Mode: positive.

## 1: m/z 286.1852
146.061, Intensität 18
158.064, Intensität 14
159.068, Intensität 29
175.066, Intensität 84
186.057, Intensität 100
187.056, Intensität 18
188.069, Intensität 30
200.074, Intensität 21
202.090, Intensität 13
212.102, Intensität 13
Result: Probably not a sample metabolite as such: calcium adduct ion, CaC15H29NNa+. This scan alone may not settle the call. (p = 0.77). Observed at 8.1 min.

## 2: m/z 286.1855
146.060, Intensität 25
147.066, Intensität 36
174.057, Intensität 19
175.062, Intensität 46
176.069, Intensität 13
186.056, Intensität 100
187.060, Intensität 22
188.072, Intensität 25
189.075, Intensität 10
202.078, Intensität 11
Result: Probably not a sample metabolite as such: calcium adduct ion, CaC17H28N+. (p = 0.58). Observed at 7.9 min.

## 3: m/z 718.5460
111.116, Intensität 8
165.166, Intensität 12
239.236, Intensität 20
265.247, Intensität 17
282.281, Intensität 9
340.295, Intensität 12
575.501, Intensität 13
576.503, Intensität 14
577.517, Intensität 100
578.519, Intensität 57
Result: Ion formula probably C39H77NO8P+. This scan alone may not settle the call. (p = 0.84). Observed at 8.6 min.
Annotated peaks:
577.517 C37H69O4+ loss of C2H8NO4P
282.281 C18H36NO+
239.236 C16H31O+
111.116 C8H15+

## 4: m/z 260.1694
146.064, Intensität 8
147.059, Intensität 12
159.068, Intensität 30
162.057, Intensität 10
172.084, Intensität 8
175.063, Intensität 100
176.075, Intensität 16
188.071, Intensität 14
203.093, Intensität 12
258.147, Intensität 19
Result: Probably not a sample metabolite as such: calcium adduct ion, CaC15H26N+. (p = 0.68). Observed at 8.3 min.

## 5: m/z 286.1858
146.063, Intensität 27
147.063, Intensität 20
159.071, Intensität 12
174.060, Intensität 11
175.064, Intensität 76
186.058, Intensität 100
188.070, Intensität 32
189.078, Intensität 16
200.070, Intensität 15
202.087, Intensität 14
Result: Probably not a sample metabolite as such: calcium adduct ion, CaC15H29NNa+. (p = 0.79). Observed at 8.4 min.

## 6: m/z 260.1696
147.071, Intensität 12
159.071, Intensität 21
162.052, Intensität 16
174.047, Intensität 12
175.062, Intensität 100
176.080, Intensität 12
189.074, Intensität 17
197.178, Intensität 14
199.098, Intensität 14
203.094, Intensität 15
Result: Probably not a sample metabolite as such: calcium adduct ion, CaC15H26N+. This scan alone may not settle the call. (p = 0.69). Observed at 8.6 min.

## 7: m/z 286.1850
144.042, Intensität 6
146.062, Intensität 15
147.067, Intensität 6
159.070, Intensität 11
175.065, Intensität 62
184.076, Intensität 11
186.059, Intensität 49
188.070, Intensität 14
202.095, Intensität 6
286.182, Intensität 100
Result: Probably not a sample metabolite as such: calcium adduct ion, CaC15H29NNa+. (p = 0.79). Observed at 8.2 min.

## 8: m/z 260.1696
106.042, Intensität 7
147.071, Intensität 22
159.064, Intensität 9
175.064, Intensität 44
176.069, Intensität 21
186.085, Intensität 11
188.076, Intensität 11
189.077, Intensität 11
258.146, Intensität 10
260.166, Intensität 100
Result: Probably not a sample metabolite as such: calcium adduct ion, CaC15H26N+. This scan alone may not settle the call. (p = 0.65). Observed at 8.5 min.

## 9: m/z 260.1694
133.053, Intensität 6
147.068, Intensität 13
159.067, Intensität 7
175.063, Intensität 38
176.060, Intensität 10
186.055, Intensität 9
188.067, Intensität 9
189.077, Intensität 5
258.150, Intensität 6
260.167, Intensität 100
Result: Probably not a sample metabolite as such: calcium adduct ion, CaC15H26N+. This scan alone may not settle the call. (p = 0.67). Observed at 7.9 min.

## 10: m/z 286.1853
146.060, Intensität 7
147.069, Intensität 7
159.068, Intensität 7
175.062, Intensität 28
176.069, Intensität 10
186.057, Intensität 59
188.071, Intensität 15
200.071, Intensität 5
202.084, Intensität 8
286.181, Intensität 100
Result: Probably not a sample metabolite as such: calcium adduct ion, CaC15H29NNa+. (p = 0.79). Observed at 8.4 min.

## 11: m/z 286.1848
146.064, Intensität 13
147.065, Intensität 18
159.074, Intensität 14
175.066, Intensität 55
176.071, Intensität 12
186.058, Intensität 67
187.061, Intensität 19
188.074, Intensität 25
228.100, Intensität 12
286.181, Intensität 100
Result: Probably not a sample metabolite as such: calcium adduct ion, CaC15H29NNa+. (p = 0.79). Observed at 8.0 min.

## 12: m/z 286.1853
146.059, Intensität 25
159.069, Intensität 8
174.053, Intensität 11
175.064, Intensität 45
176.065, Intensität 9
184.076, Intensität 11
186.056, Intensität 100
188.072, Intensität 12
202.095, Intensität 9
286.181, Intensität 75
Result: Probably not a sample metabolite as such: calcium adduct ion, CaC17H28N+. (p = 0.81). Observed at 8.1 min.

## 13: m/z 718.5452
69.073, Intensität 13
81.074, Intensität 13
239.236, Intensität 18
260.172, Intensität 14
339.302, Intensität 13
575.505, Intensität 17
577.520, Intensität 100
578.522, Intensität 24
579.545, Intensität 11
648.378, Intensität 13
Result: Ion C39H77NO8P+, likely [M+H]+ of C39H76NO8P; structure open. (p = 0.74). Observed at 8.5 min.
Annotated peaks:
577.520 C37H69O4+ loss of C2H8NO4P
575.505 C37H67O4+ loss of C2H10NO4P
339.302 C25H39+
239.236 C16H31O+

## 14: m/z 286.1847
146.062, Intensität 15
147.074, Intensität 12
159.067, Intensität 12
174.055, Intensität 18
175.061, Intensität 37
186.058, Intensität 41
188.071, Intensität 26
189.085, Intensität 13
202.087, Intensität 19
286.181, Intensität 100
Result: Probably not a sample metabolite as such: calcium adduct ion, CaC15H29NNa+. (p = 0.79). Observed at 8.3 min.

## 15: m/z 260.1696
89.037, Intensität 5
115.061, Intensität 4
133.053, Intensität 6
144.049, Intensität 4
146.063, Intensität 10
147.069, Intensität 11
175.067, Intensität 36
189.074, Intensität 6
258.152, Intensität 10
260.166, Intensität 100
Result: Probably not a sample metabolite as such: calcium adduct ion, CaC15H26N+. This scan alone may not settle the call. (p = 0.71). Observed at 8.0 min.

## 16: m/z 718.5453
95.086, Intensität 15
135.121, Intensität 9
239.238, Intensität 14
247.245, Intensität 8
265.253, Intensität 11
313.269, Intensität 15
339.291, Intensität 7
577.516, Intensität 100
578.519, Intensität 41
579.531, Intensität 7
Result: Ion formula probably C39H77NO8P+. This scan alone may not settle the call. (p = 0.88). Observed at 8.7 min.
Annotated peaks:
577.516 C37H69O4+ loss of C2H8NO4P
339.291 C21H39O3+
265.253 C18H33O+
247.245 C18H31+
239.238 C16H31O+
95.086 C7H11+

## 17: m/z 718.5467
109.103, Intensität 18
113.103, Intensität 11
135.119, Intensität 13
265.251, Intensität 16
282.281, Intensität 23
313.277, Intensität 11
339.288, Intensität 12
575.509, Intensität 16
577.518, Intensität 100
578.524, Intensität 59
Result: Ion formula probably C39H77NO8P+. This scan alone may not settle the call. (p = 0.88). Observed at 8.5 min.
Annotated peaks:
578.524 C33H73NO4P+ loss of C6H4O4
577.518 C37H69O4+ loss of C2H8NO4P
575.509 C37H67O4+ loss of C2H10NO4P
339.288 C21H39O3+
282.281 C18H36NO+
265.251 C18H33O+
109.103 C8H13+

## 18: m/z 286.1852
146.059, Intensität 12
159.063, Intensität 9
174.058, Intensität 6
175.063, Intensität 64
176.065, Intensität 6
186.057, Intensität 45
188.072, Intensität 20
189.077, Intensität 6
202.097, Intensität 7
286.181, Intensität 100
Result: Probably not a sample metabolite as such: calcium adduct ion, CaC15H29NNa+. (p = 0.79). Observed at 8.2 min.

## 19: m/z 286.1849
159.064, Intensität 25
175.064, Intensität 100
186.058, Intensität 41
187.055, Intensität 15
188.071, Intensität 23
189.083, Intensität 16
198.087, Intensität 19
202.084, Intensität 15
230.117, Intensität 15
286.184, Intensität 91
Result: Probably not a sample metabolite as such: calcium adduct ion, CaC17H28N+. This scan alone may not settle the call. (p = 0.68). Observed at 8.5 min.

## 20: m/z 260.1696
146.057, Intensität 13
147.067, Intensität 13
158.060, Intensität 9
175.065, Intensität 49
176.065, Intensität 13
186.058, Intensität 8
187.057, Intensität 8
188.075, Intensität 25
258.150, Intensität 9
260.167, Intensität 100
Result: Probably not a sample metabolite as such: calcium adduct ion, CaC15H26N+. This scan alone may not settle the call. (p = 0.70). Observed at 7.9 min.

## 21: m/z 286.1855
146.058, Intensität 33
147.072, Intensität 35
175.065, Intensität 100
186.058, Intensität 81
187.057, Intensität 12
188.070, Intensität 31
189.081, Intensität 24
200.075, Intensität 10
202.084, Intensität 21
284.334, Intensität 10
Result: Probably not a sample metabolite as such: calcium adduct ion, CaC17H28N+. This scan alone may not settle the call. (p = 0.59). Observed at 7.9 min.

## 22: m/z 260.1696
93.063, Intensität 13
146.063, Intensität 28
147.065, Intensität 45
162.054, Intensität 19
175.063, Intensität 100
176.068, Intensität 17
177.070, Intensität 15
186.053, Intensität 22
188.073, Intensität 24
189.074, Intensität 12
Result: Probably not a sample metabolite as such: calcium adduct ion, CaC15H26N+. This scan alone may not settle the call. (p = 0.70). Observed at 8.4 min.

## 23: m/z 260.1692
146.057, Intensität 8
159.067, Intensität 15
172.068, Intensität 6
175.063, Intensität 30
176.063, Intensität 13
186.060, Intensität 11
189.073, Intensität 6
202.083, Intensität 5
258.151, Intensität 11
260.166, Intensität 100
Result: Probably not a sample metabolite as such: calcium adduct ion, CaC15H26N+. This scan alone may not settle the call. (p = 0.70). Observed at 8.1 min.

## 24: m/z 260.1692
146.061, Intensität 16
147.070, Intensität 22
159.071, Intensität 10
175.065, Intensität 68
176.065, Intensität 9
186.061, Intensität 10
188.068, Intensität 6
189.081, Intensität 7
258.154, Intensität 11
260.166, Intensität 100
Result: Ion C16H22NO2+, likely [M+H]+ of C16H21NO2; structure open. Observed at 7.8 min.

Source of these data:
Organism or sample type: Pseudomonas aeruginosa
MS platform: microTOF LC
Run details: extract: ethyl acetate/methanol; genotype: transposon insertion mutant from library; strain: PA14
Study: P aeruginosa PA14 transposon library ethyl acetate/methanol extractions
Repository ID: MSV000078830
